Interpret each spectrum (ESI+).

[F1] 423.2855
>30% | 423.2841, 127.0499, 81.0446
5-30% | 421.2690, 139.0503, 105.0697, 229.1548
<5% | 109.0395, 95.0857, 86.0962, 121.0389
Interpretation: Candidate ion formulas, none certain: C23H39N2O5+ (100% of fragment height). Top candidate: [M+H]+ of C23H38N2O5. Assuming C23H39N2O5+: assigned ions: 229.1548 C11H21N2O3+, 139.0503 C6H7N2O2+, 127.0499 C5H7N2O2+, 121.0389 C6H5N2O+, 109.0395 C5H5N2O+, 105.0697 C8H9+, 95.0857 C7H11+, 86.0962 C5H12N+, 81.0446 C4H5N2+. RT 9.6 min.

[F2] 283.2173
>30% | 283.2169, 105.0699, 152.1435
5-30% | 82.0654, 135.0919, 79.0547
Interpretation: Candidate ion formulas, none certain: C19H27N2+ (93% of fragment height). Top candidate: [M+H]+ of C19H26N2. Assuming C19H27N2+: assigned ions: 152.1435 C10H18N+, 135.0919 C8H11N2+, 105.0699 C8H9+, 82.0654 C5H8N+, 79.0547 C6H7+. RT 10.8 min.

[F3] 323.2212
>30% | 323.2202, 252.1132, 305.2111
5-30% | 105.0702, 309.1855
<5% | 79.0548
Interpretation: Mass differences fit H2O to 305.2111. Low-mass fragments fit 105.0702 C8H9+, 79.0548 C6H7+. RT 11.8 min.

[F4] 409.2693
>30% | 409.2689 [precursor], 407.2540, 139.0502 [C6H7N2O2+], 127.0499 [C5H7N2O2+], 81.0447 [C4H5N2+]
5-30% | 121.0402 [C6H5N2O+], 83.0858 [C6H11+], 137.0460
<5% | 105.0702 [C8H9+], 379.2572 [C21H35N2O4+], 109.0397 [C5H5N2O+], 110.0718
Interpretation: Ion formula probably C22H37N2O5+. Another ion of the same compound would help confirm this. Estimated probability 0.56. RT 9.3 min.

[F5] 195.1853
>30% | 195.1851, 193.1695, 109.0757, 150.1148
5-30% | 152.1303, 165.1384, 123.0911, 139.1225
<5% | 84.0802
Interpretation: Ion formula C12H23N2+; adduct and structure open. RT 6.0 min.

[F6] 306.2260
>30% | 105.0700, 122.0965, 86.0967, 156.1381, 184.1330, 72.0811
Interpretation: Ion C18H29N2O2+, likely [M+H]+ of C18H28N2O2; structure open. What was isolated is the M+1 isotope of that ion. Estimated probability 0.85. RT 9.1 min.

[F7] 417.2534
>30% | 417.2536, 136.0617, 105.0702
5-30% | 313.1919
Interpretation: Low-mass fragments fit 136.0617 C5H6N5+, 105.0702 C8H9+. RT 10.7 min.

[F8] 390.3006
>30% | 204.1743 [C14H22N+], 105.0698 [C8H9+], 390.2991 [precursor]
5-30% | 376.2590, 276.1957 [C17H26NO2+], 262.1795 [C16H24NO2+], 247.2164
Interpretation: Ion C24H40NO3+, likely [M+H]+ of C24H39NO3; structure open. Estimated probability 0.71. RT 10.3 min.

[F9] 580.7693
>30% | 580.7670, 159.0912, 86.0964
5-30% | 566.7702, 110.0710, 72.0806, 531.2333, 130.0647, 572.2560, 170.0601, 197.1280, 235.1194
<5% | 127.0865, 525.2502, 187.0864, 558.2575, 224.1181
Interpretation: Low-mass fragments fit 159.0912 C10H11N2+, 130.0647 C9H8N+, 127.0865 C6H11N2O+, 110.0710 C5H8N3+, 86.0964 C5H12N+, 72.0806 C4H10N+. RT 7.5 min.

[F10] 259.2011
>30% | 142.1589 [C9H20N+]
5-30% | 259.2010 [precursor], 105.0701 [C8H9+], 83.0853 [C6H11+]
Interpretation: Ion formula probably C13H27N2O3+. Class: Carboxylic acids and derivatives. Estimated probability 0.64. RT 7.3 min.
Possible structures for C13H26N2O3 [M+H]+ (probability): CCC(C)C(C(CC)OC)N(C)C(=O)CNC=O 12%; something else 88%

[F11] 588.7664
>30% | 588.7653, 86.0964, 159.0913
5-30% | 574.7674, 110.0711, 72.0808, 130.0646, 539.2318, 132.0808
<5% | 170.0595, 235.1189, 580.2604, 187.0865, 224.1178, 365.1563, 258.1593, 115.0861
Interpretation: Low-mass fragments fit 159.0913 C10H11N2+, 132.0808 C9H10N+, 130.0646 C9H8N+, 110.0711 C5H8N3+, 86.0964 C5H12N+, 72.0808 C4H10N+. RT 7.4 min.

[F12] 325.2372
>30% | 252.1126, 307.2265 [C19H31O3+]
5-30% | 289.2154 [C19H29O2+], 165.1269 [C11H17O+], 309.1836, 109.0647 [C7H9O+], 95.0857 [C7H11+], 261.2210 [C18H29O+], 81.0699 [C6H9+], 99.0802 [C6H11O+], 93.0695 [C7H9+], 181.1588 [C12H21O+]
<5% | 121.0642 [C8H9O+], 139.1109 [C9H15O+]
Interpretation: Ion C19H33O4+, likely [M+H]+ of C19H32O4; structure open. Estimated probability 0.71. RT 12.4 min.

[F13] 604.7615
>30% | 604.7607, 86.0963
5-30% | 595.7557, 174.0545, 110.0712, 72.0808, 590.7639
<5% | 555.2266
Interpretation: Low-mass fragments fit 110.0712 C5H8N3+, 86.0963 C5H12N+, 72.0808 C4H10N+. RT 6.9 min.

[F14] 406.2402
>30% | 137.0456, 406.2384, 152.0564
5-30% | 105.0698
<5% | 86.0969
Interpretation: Low-mass fragments fit 137.0456 C5H5N4O+, 105.0698 C8H9+. RT 8.4 min.

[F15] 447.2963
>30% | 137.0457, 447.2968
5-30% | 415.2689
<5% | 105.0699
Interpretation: Mass differences fit CH4O to 415.2689. Low-mass fragments fit 137.0457 C5H5N4O+. Candidate ion formulas, none certain: C24H39N4O4+ (100% of fragment height). RT 12.0 min.

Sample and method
Source: Pseudoalteromonas
Acquired on: impact II
Preparation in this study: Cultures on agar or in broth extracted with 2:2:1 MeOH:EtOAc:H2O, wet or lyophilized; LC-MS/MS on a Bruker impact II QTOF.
Sample metadata: extract: Wet; strain: DL2-H3; medium: agar
Title: Bacterial Isolates from Scleractinia Coral
Repository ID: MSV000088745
